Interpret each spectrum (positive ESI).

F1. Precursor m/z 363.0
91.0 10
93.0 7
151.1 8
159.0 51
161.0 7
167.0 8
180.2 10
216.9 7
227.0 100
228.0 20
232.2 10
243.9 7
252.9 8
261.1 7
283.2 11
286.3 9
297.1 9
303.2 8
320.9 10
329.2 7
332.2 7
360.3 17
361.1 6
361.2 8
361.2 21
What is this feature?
Reads as inorganic or metal-containing ion. This scan alone may not settle the call. Confidence 0.70. RT 626 s.

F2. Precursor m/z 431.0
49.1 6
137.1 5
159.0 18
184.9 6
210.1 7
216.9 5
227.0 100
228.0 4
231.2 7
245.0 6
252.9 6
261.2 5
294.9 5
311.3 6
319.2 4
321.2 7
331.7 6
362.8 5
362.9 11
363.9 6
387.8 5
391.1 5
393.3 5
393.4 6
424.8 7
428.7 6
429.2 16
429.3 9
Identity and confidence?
Reads as inorganic or metal-containing ion. This scan alone may not settle the call. Confidence 0.66. RT 613 s.

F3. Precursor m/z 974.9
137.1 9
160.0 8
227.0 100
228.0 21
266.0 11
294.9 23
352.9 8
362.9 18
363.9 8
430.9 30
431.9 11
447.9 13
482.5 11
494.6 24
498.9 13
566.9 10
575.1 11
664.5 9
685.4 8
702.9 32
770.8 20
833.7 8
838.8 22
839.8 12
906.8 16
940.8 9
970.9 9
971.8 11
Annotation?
Tentative composition C62H120NO6+. This scan alone may not settle the call. RT 693 s.

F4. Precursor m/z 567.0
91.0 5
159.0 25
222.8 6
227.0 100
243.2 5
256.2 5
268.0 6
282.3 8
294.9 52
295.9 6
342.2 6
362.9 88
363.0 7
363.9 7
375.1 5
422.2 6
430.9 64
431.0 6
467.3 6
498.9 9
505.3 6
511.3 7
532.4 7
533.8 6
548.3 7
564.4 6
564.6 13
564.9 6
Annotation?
Reads as inorganic or metal-containing ion. Confidence 0.80. RT 652 s.

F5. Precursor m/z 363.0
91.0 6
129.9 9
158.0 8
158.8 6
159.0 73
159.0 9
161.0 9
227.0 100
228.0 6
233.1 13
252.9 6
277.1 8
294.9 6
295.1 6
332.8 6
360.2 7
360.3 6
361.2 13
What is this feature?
Reads as inorganic or metal-containing ion. Confidence 0.80. RT 659 s.

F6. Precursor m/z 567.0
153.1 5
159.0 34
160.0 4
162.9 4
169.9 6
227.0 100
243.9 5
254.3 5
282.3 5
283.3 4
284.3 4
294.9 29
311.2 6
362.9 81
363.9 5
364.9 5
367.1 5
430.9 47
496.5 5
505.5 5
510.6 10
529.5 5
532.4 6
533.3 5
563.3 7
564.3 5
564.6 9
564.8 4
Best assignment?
Reads as inorganic or metal-containing ion. Confidence 0.80. RT 683 s.

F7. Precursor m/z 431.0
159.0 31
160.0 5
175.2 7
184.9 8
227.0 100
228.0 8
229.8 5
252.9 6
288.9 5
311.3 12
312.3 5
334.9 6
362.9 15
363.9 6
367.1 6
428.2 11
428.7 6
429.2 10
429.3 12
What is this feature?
Reads as inorganic or metal-containing ion. Confidence 0.80. RT 635 s.

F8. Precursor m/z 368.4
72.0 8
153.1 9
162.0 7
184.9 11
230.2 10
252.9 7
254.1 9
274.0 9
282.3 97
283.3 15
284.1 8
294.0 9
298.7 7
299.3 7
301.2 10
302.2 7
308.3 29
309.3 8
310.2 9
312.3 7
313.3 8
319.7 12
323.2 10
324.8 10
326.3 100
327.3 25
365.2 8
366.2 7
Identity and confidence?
Tentative composition C24H50NO+. This scan alone may not settle the call. Confidence 0.63. RT 672 s.

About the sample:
Organism or sample type: Cyanobacteria
MS platform: maXis
Preparation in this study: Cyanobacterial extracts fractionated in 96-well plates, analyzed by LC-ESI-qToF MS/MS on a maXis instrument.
Method: LC-ESI-qToF MS/MS, maXis
Data set: Cyanobacteria
